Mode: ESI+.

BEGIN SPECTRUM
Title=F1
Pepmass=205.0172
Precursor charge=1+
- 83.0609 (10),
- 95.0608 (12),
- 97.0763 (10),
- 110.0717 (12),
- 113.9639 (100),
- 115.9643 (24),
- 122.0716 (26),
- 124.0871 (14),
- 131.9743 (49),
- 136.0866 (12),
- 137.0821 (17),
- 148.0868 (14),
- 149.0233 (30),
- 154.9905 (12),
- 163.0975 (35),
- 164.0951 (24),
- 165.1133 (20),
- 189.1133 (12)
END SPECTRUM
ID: Probably not a sample metabolite as such: iron adduct ion, FeC7H9N4+. This scan alone may not settle the call. tR 369 s.

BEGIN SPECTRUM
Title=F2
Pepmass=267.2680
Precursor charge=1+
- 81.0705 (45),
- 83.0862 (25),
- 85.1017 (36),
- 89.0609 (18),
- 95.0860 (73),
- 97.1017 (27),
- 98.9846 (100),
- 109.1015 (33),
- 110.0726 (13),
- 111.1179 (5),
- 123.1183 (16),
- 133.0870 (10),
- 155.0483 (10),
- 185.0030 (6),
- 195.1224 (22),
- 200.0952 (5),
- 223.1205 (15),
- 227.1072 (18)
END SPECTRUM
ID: The ion is C18H35O+. tR 365 s.
Peak formulas, by exact mass: m/z 81.0705 C6H9+ | m/z 83.0862 C6H11+ | m/z 85.1017 C6H13+ | m/z 95.0860 C7H11+ | m/z 97.1017 C7H13+ | m/z 109.1015 C8H13+ | m/z 111.1179 C8H15+

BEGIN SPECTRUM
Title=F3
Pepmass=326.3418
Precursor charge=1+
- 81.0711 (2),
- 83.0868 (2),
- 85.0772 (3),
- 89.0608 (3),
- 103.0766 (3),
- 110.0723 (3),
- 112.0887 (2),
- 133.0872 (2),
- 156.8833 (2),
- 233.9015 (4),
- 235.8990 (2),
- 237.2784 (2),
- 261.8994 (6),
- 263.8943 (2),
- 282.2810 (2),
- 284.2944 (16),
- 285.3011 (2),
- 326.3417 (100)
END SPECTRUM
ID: Best ion formula, uncertain: C21H44NO+. tR 369 s.

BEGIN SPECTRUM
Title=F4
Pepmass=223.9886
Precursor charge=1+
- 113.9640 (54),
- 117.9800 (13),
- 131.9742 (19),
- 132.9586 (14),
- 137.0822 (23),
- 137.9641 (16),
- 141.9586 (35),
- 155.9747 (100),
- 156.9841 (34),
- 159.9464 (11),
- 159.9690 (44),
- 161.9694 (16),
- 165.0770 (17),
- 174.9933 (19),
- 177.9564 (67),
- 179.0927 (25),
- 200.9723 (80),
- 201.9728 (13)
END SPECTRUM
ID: Reads as inorganic or metal-containing ion. tR 355 s.

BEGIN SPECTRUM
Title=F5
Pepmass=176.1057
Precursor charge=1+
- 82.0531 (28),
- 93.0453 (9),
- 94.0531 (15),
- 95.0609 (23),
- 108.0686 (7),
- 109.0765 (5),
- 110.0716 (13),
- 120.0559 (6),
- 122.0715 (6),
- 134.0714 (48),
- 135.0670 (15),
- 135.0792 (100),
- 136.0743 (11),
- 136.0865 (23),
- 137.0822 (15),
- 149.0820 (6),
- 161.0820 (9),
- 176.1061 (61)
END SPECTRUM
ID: By mass alone: 135.0670 C6H7N4+, 134.0714 C7H8N3+, 122.0715 C6H8N3+, 120.0559 C6H6N3+, 110.0716 C5H8N3+, 109.0765 C6H9N2+. tR 362 s.

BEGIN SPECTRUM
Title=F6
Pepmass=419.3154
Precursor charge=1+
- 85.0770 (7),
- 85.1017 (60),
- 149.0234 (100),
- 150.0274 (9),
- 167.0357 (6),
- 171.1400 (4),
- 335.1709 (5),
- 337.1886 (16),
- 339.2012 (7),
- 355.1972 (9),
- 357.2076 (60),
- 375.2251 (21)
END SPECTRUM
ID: [M+H]+ of C26H42O4; a weak lead is Diisononyl phthalate, CC(C)CCCCCCOC(=O)c1ccccc1C(=O)OCCCCCCC(C)C or something close to it. Likely class: Benzene and substituted derivatives. tR 373 s.
Peak formulas, by exact mass: m/z 85.1017 C6H13+ | m/z 149.0234 C8H5O3+
Candidates for C26H42O4 [M+H]+, with the chance of each: Diisononyl phthalate, CC(C)CCCCCCOC(=O)c1ccccc1C(=O)OCCCCCCC(C)C, p=0.56 | Dinonyl phthalate, CCCCCCCCCOC(=O)c1ccccc1C(=O)OCCCCCCCCC, p=0.04 | something else, p=0.40

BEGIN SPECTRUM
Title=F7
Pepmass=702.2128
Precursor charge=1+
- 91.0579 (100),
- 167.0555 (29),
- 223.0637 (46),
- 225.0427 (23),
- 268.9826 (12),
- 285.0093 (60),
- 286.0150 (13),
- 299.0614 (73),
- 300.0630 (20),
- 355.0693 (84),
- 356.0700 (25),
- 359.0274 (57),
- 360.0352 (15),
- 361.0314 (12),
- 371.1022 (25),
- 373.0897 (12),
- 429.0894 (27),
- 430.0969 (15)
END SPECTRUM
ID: Reads as siloxane background ion. tR 368 s.

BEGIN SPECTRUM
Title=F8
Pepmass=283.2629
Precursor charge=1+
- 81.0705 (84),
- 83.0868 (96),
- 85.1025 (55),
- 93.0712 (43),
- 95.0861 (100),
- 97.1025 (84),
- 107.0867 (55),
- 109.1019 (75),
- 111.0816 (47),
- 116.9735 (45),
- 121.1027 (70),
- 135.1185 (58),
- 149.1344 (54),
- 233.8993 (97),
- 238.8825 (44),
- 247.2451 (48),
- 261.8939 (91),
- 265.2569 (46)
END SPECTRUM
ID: The ion is C18H35O2+. This scan alone may not settle the call. tR 364 s.

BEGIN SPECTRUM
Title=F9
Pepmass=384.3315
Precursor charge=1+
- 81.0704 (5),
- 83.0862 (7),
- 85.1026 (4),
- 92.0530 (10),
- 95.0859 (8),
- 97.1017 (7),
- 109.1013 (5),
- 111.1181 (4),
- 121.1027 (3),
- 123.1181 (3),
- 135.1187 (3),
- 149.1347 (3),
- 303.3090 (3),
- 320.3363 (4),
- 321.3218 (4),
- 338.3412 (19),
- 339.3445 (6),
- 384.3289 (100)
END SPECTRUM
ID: By mass alone: 109.1013 C8H13+, 97.1017 C7H13+, 95.0859 C7H11+, 83.0862 C6H11+, 81.0704 C6H9+. tR 363 s.

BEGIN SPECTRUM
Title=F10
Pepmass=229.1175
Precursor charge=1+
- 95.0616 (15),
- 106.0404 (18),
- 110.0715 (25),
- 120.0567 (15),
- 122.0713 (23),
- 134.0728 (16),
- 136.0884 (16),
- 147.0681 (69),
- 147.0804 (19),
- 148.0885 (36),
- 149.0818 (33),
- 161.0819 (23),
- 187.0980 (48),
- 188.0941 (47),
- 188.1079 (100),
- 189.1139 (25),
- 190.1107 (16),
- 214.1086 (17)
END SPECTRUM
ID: By mass alone: 122.0713 C6H8N3+, 110.0715 C5H8N3+, 106.0404 C5H4N3+. Commonly read as 110.0715 (histidine immonium), though other structures fit. tR 375 s.

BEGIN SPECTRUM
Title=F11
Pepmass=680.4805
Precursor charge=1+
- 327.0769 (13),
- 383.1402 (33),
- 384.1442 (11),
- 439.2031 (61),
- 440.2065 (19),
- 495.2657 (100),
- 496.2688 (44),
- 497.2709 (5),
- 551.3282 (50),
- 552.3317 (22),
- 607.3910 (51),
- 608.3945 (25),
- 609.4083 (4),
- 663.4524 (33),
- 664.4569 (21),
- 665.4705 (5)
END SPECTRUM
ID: Likely Tris(2,4-di-tert-butylphenyl)phosphate, CC(C)(C)c1ccc(OP(=O)(Oc2ccc(C(C)(C)C)cc2C(C)(C)C)Oc2ccc(C(C)(C)C)cc2C(C)(C)C)c(C(C)(C)C)c1 (C42H63O4P, [M+NH4]+). Likely class: Organic phosphoric acids and derivatives. tR 367 s.
Peak formulas, by exact mass: m/z 439.2031 C26H32O4P+ | m/z 495.2657 C30H40O4P+ | m/z 551.3282 C34H48O4P+ | m/z 607.3910 C38H56O4P+ loss of C4H11N | m/z 609.4083 C38H58O4P+ loss of C4H9N
Candidates for C42H63O4P [M+NH4]+, with the chance of each: Tris(2,4-di-tert-butylphenyl)phosphate, CC(C)(C)c1ccc(OP(=O)(Oc2ccc(C(C)(C)C)cc2C(C)(C)C)Oc2ccc(C(C)(C)C)cc2C(C)(C)C)c(C(C)(C)C)c1, p=0.85 | something else, p=0.15

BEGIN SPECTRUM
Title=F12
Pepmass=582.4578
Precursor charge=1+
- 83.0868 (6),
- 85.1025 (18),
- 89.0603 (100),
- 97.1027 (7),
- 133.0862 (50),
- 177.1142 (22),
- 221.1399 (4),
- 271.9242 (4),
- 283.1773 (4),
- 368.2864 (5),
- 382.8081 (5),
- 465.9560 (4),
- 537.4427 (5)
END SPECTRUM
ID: [M+NH4]+ of C30H60O9; a weak lead is CCCCCCCCCCCCCCCC(=O)OCCOCCOCCOCCOCCOCCOCCO or something close to it. Likely class: Fatty Acyls. This scan alone may not settle the call. tR 358 s.
Peak formulas, by exact mass: m/z 89.0603 C4H9O2+ | m/z 133.0862 C6H13O3+ | m/z 221.1399 C10H21O5+
Candidates for C30H60O9 [M+NH4]+, with the chance of each: CCCCCCCCCCCCCCCC(=O)OCCOCCOCCOCCOCCOCCOCCO, p=0.70 | something else, p=0.30

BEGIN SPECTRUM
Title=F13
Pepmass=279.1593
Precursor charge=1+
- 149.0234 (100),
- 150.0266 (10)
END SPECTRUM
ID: C16H23O4+; most likely C16H22O4 as [M+H]+. No structure assigned. Likely class: Benzene and substituted derivatives. tR 361 s.
Peak formulas, by exact mass: m/z 149.0234 C8H5O3+
Candidates for C16H22O4 [M+H]+, with the chance of each: Dibutyl phthalate, CCCCOC(=O)c1ccccc1C(=O)OCCCC, p=0.30 | Diisobutyl phthalate, CC(C)COC(=O)c1ccccc1C(=O)OCC(C)C, p=0.08 | something else, p=0.62

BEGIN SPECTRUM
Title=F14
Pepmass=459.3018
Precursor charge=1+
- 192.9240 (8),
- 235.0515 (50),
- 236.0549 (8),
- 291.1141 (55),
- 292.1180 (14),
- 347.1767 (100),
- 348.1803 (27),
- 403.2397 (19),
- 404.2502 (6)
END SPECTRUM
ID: C28H44O3P+; most likely C28H43O3P as [M+H]+. No structure assigned. tR 365 s.

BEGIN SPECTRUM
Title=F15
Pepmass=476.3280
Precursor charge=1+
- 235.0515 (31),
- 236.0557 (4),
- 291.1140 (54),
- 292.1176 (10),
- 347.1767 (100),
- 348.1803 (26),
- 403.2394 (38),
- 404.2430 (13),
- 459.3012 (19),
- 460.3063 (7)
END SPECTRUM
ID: Best ion formula, uncertain: C28H47NO3P+. tR 365 s.

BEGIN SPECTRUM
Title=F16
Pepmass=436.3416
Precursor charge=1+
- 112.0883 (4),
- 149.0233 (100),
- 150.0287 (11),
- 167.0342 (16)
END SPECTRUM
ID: C26H46NO4+; most likely C26H42O4 as [M+NH4]+. No structure assigned. Likely class: Benzene and substituted derivatives. tR 365 s.
Peak formulas, by exact mass: m/z 149.0233 C8H5O3+ | m/z 167.0342 C8H7O4+
Candidates for C26H42O4 [M+NH4]+, with the chance of each: Dinonyl phthalate, CCCCCCCCCOC(=O)c1ccccc1C(=O)OCCCCCCCCC, p=0.10 | dinonan-2-yl benzene-1,3-dicarboxylate, CCCCCCCC(C)OC(=O)c1cccc(C(=O)OC(C)CCCCCCC)c1, p=0.03 | Di(2,6-dimethyl-4-heptyl) phthalate, CC(C)CC(CC(C)C)OC(=O)c1ccccc1C(=O)OC(CC(C)C)CC(C)C, p=0.03 | something else, p=0.84

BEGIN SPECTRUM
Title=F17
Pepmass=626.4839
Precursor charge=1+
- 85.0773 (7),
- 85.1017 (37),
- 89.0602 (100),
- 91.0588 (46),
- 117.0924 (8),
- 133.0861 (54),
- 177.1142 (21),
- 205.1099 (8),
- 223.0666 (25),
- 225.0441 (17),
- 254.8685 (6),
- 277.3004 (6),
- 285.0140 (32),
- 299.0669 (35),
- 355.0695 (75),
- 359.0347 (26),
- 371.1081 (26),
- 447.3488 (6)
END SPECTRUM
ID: Reads as siloxane background ion. tR 358 s.

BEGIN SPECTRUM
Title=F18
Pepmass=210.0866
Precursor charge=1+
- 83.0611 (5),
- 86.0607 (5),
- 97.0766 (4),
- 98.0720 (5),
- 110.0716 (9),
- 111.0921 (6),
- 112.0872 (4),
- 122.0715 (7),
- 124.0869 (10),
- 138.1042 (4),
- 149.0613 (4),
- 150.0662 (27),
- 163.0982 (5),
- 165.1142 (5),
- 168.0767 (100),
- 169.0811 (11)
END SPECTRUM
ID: Best ion formula, uncertain: C9H12N3O3+. tR 369 s.
Peak formulas, by exact mass: m/z 83.0611 C4H7N2+ | m/z 86.0607 C4H8NO+ | m/z 97.0766 C5H9N2+ | m/z 98.0720 C4H8N3+ | m/z 110.0716 C5H8N3+ | m/z 111.0921 C6H11N2+ loss of C3HNO3 | m/z 112.0872 C5H10N3+ loss of C4H2O3 | m/z 122.0715 C6H8N3+ loss of C3H4O3 | m/z 124.0869 C6H10N3+ loss of C3H2O3 | m/z 150.0662 C7H8N3O+ loss of C2H4O2 | m/z 168.0767 C7H10N3O2+ loss of C2H2O

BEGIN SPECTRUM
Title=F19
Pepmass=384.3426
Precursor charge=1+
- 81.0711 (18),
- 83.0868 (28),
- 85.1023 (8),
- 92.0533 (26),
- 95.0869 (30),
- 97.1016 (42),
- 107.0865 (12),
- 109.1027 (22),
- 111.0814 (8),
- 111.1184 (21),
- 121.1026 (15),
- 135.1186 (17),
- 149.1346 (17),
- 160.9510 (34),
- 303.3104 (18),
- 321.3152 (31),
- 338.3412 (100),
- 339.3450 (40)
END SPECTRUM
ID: By mass alone: 111.0814 C7H11O+, 97.1016 C7H13+. tR 357 s.

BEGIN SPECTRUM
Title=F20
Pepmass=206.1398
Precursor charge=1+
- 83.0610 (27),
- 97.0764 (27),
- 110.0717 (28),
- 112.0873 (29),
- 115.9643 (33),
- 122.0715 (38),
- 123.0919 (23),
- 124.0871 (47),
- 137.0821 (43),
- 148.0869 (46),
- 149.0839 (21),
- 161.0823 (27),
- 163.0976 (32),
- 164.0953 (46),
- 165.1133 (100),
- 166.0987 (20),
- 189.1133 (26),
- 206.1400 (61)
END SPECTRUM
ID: Best ion formula, uncertain: C10H16N5+. tR 363 s.
Peak formulas, by exact mass: m/z 83.0610 C4H7N2+ | m/z 97.0764 C5H9N2+ | m/z 110.0717 C5H8N3+ loss of C5H8N2 | m/z 112.0873 C5H10N3+ loss of C5H6N2 | m/z 122.0715 C6H8N3+ loss of C4H8N2 | m/z 123.0919 C7H11N2+ loss of C3H5N3 | m/z 124.0871 C6H10N3+ loss of C4H6N2 | m/z 137.0821 C6H9N4+ loss of C4H7N | m/z 148.0869 C8H10N3+ loss of C2H6N2 | m/z 161.0823 C8H9N4+ loss of C2H7N | m/z 163.0976 C8H11N4+ loss of C2H5N | m/z 165.1133 C8H13N4+ loss of C2H3N | m/z 189.1133 C10H13N4+ loss of NH3 | m/z 206.1400 C10H16N5+ precursor

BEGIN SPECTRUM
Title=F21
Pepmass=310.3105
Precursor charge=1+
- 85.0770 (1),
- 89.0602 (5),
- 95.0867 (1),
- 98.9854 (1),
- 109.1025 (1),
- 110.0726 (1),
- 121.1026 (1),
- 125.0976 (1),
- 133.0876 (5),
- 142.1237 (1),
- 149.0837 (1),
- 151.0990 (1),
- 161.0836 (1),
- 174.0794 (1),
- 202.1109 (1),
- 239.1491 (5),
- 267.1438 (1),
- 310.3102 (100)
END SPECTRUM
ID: The ion is C20H40NO+. This scan alone may not settle the call. tR 366 s.

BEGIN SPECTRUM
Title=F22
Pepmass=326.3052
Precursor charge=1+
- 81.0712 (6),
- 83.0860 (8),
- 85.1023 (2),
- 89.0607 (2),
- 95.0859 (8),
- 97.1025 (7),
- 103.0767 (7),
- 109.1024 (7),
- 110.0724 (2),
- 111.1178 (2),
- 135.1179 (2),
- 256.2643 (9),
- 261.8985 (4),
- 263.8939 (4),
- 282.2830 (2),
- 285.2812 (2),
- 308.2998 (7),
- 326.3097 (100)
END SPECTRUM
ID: Ranked ion formulas (unconfirmed): C20H40NO2+ 0.31. By mass alone: 111.1178 C8H15+, 95.0859 C7H11+, 83.0860 C6H11+. tR 365 s.

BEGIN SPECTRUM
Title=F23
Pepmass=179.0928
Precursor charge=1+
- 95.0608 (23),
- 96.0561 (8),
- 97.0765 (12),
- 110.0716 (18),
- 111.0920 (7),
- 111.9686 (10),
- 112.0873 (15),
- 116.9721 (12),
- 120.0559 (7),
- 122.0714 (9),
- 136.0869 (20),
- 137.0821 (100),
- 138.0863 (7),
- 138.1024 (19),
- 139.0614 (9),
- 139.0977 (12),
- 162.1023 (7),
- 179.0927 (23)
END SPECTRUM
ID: C8H11N4O+; most likely C8H10N4O as [M+H]+. No structure assigned. tR 375 s.
Peak formulas, by exact mass: m/z 95.0608 C5H7N2+ loss of C3H4N2O | m/z 96.0561 C4H6N3+ loss of C4H5NO | m/z 97.0765 C5H9N2+ loss of C3H2N2O | m/z 110.0716 C5H8N3+ loss of C3H3NO | m/z 111.0920 C6H11N2+ loss of C2N2O | m/z 112.0873 C5H10N3+ loss of C3HNO | m/z 120.0559 C6H6N3+ loss of C2H5NO | m/z 122.0714 C6H8N3+ loss of C2H3NO | m/z 136.0869 C7H10N3+ loss of HNCO | m/z 137.0821 C6H9N4+ loss of C2H2O | m/z 139.0614 C5H7N4O+ loss of C3H4 | m/z 179.0927 C8H11N4O+ precursor

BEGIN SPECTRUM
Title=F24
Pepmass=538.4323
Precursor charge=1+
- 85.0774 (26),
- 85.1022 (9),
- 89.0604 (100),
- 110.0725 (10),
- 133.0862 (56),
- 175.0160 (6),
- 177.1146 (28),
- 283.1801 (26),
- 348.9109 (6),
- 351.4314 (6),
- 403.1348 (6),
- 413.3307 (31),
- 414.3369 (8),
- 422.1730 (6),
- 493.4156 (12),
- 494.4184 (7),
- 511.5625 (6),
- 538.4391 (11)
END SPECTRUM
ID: Best ion formula, uncertain: C28H60NO8+. tR 359 s.
Peak formulas, by exact mass: m/z 85.1022 C6H13+ | m/z 538.4391 C28H60NO8+ precursor

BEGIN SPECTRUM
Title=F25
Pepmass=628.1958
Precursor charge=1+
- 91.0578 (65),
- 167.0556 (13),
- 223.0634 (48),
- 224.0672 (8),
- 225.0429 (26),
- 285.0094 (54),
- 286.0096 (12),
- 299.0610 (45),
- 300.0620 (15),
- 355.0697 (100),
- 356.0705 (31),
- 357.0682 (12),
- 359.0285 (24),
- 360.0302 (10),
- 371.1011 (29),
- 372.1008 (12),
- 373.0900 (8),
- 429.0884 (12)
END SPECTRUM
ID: Reads as siloxane background ion. tR 356 s.

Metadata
Listed for the study as a whole: Homo sapiens, environmental samples
Mass spectrometer: Orbitrap (Q-Exactive)
Study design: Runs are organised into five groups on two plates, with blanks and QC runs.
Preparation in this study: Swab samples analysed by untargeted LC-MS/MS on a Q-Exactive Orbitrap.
Run details: material: swab
